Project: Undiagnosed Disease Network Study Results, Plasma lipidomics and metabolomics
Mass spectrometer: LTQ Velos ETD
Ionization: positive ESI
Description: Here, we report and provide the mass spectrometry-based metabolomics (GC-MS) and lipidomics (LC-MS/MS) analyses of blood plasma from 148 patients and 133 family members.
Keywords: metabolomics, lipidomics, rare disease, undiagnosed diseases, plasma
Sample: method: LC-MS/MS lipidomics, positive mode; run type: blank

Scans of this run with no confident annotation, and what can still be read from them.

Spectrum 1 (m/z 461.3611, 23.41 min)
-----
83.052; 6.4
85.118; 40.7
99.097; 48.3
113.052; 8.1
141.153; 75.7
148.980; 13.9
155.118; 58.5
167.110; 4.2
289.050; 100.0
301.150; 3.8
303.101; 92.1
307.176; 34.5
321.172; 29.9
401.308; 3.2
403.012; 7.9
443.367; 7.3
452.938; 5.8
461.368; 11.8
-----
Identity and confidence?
Best ion formula, uncertain: C29H49O4+. A better scan would help confirm this. Some main peaks are unassigned, so the spectrum may be mixed.

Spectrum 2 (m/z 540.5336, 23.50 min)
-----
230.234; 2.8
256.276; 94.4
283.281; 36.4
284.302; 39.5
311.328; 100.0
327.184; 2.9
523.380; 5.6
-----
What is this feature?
Composition C34H70NO3+; not identified further. A better scan would help confirm this.

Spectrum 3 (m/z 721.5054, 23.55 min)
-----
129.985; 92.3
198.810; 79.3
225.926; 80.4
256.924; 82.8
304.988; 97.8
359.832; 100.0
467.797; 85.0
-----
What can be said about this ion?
Best ion formula, uncertain: C38H74O10P+. A better scan would help confirm this.

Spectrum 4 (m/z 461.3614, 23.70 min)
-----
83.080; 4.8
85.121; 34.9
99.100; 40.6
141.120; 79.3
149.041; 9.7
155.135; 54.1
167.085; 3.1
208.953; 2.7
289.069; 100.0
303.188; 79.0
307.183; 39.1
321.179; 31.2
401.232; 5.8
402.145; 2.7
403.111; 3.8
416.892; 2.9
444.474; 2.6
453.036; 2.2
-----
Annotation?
Composition C29H49O4+; not identified further. A better scan would help confirm this. Some main peaks are unassigned, so the spectrum may be mixed.

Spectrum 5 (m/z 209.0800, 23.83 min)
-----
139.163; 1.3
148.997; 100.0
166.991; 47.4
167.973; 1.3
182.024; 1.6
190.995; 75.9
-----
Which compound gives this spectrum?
Best ion formula, uncertain: C11H13O4+. A better scan would help confirm this. Some main peaks are unassigned, so the spectrum may be mixed.

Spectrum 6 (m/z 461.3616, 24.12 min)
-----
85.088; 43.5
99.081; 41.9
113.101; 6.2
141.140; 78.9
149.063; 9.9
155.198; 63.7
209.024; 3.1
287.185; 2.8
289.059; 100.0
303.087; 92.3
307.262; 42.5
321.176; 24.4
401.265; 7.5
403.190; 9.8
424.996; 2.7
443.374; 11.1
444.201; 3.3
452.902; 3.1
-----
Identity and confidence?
Composition C29H49O4+; not identified further. A better scan would help confirm this. Some main peaks are unassigned, so the spectrum may be mixed.

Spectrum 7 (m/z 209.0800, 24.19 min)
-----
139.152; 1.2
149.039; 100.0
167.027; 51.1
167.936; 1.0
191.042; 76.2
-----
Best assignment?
Best ion formula, uncertain: C11H13O4+. A better scan would help confirm this. Some main peaks are unassigned, so the spectrum may be mixed.

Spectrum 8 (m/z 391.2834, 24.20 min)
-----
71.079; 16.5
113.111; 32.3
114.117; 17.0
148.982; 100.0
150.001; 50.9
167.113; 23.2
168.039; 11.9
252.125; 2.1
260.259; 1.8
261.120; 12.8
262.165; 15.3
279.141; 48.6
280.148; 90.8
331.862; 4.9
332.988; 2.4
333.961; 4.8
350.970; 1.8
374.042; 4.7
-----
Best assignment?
Best ion formula, uncertain: C24H39O4+. A better scan would help confirm this. Some main peaks are unassigned, so the spectrum may be mixed.

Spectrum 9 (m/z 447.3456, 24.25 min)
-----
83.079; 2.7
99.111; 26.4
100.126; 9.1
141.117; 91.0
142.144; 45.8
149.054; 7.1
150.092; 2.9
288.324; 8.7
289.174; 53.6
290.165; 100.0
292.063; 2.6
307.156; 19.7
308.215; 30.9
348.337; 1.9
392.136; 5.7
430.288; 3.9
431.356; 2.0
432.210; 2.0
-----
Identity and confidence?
Best ion formula, uncertain: C28H47O4+. Some main peaks are unassigned, so the spectrum may be mixed.

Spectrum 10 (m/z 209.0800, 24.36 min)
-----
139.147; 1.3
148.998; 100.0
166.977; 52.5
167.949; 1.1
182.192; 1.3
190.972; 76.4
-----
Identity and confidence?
Best ion formula, uncertain: C11H13O4+. Some main peaks are unassigned, so the spectrum may be mixed.

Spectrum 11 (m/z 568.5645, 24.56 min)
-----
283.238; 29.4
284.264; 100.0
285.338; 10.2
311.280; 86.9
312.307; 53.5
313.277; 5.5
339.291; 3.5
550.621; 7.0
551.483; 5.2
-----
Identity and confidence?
Best ion formula, uncertain: C36H74NO3+.

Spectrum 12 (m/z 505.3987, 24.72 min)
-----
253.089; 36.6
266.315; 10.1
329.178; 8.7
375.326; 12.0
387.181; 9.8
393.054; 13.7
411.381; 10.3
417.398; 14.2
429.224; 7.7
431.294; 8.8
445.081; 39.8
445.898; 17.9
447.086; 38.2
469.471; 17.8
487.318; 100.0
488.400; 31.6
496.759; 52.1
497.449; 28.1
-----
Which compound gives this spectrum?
Best ion formula, uncertain: C30H53N2O4+. A better scan would help confirm this.

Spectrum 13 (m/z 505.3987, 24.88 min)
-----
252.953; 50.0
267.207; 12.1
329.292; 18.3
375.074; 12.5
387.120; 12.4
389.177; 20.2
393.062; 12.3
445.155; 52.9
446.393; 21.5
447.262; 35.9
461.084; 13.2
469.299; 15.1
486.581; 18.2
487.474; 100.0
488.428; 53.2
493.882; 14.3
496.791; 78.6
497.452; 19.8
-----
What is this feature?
Best ion formula, uncertain: C30H53N2O4+. A better scan would help confirm this. Some main peaks are unassigned, so the spectrum may be mixed.

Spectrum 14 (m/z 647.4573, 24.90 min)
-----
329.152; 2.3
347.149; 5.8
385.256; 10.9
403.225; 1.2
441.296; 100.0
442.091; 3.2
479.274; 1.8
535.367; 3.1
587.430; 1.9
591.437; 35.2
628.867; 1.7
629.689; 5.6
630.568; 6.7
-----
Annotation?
Best ion formula, uncertain: C42H64O3P+. A better scan would help confirm this.

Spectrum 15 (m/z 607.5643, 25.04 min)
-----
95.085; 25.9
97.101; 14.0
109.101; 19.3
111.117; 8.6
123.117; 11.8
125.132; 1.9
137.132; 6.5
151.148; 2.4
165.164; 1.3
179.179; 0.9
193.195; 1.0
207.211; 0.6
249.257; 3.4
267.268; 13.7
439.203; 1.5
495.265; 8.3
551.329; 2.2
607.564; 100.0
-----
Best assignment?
Composition C39H75O4+; not identified further. Class: Glycerolipids.
Annotated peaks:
95.085 C7H11+
97.101 C7H13+
109.101 C8H13+
111.117 C8H15+
123.117 C9H15+
125.132 C9H17+
137.132 C10H17+
151.148 C11H19+
165.164 C12H21+
249.257 C18H33+
267.268 C18H35O+
607.564 C39H75O4+ (precursor)

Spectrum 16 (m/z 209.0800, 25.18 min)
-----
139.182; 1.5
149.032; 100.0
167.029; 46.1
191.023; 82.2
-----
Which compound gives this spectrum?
Best ion formula, uncertain: C11H13O4+. A better scan would help confirm this. Some main peaks are unassigned, so the spectrum may be mixed.

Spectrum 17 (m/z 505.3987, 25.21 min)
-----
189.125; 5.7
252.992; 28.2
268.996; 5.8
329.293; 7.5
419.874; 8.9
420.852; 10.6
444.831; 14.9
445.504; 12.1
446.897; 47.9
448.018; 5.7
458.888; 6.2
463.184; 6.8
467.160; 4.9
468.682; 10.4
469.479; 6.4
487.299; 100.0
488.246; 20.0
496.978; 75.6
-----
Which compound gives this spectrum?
Best ion formula, uncertain: C30H53N2O4+. A better scan would help confirm this. Some main peaks are unassigned, so the spectrum may be mixed.

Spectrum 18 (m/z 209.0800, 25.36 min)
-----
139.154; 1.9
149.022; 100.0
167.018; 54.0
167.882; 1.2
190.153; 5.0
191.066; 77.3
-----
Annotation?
Composition C11H13O4+; not identified further. A better scan would help confirm this. Some main peaks are unassigned, so the spectrum may be mixed.

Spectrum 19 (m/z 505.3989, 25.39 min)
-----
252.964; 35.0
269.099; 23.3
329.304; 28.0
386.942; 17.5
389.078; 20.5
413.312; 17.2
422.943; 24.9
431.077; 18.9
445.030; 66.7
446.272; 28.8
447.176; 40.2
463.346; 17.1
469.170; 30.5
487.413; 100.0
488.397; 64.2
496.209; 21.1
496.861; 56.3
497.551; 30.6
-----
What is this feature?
Best ion formula, uncertain: C30H53N2O4+. A better scan would help confirm this.

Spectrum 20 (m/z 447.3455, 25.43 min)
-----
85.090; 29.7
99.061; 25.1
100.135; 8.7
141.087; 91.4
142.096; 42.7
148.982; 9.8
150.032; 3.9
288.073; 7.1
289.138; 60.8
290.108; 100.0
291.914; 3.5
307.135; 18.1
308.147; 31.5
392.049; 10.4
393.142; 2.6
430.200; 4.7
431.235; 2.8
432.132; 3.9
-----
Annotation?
Best ion formula, uncertain: C28H47O4+. Some main peaks are unassigned, so the spectrum may be mixed.

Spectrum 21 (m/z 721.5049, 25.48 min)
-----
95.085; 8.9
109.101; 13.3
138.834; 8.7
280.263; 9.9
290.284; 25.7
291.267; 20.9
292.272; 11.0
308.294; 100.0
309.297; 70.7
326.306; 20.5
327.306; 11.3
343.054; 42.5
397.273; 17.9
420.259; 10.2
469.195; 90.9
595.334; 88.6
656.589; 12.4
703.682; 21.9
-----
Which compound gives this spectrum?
By mass alone: 109.101 C8H13+, 95.085 C7H11+.

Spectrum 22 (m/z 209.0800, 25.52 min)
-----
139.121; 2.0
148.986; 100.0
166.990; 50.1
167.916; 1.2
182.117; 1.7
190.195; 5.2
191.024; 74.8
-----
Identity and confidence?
Composition C11H13O4+; not identified further. A better scan would help confirm this. Some main peaks are unassigned, so the spectrum may be mixed.

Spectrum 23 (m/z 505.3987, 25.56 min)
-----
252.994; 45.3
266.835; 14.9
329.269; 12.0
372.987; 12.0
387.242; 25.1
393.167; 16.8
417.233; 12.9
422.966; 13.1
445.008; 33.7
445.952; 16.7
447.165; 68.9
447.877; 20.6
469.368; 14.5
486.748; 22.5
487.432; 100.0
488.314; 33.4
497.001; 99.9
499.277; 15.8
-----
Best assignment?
Best ion formula, uncertain: C30H53N2O4+. A better scan would help confirm this.

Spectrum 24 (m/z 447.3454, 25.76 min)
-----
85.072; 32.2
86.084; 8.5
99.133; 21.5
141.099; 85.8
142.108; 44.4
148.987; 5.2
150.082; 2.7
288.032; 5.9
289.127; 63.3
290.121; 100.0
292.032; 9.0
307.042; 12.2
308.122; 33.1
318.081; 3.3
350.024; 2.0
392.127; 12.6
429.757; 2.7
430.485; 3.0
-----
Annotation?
Best ion formula, uncertain: C28H47O4+. A better scan would help confirm this. Some main peaks are unassigned, so the spectrum may be mixed.

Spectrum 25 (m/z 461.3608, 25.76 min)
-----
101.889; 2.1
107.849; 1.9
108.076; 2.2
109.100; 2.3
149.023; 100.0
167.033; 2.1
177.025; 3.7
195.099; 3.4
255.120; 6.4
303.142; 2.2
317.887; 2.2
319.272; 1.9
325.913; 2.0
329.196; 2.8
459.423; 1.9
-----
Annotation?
Ion C29H49O4+, likely [M+H]+ of C29H48O4; structure open. Class: Benzene and substituted derivatives. A better scan would help confirm this.
Annotated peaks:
149.023 C8H5O3+
Possible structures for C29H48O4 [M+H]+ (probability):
1-O-decyl 2-O-undecyl benzene-1,2-dicarboxylate, CCCCCCCCCCCOC(=O)c1ccccc1C(=O)OCCCCCCCCCC 0.19
2-henicosoxycarbonylbenzoic acid, CCCCCCCCCCCCCCCCCCCCCOC(=O)c1ccccc1C(=O)O 0.09
something else 0.72
